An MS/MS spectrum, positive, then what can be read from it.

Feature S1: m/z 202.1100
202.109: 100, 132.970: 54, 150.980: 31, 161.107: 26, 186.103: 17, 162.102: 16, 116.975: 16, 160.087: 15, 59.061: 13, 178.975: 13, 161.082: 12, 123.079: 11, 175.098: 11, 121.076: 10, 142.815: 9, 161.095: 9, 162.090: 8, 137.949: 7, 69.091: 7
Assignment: Precursor loses HCN to 175.098. By mass alone: 161.107 C10H13N2+, 161.082 C8H9N4+, 160.087 C9H10N3+, 121.076 C7H9N2+, 59.061 C2H7N2+. tR 11.7 min.

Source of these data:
Sample origin: Homo sapiens
Acquired on: Q Exactive
Preparation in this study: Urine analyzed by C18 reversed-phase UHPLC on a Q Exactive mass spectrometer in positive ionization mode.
Sample metadata: clinical group: healthy; method: C18 RP-UHPLC positive mode, Q Exactive; material: urine
Study: SEED Grants - - Urine
MassIVE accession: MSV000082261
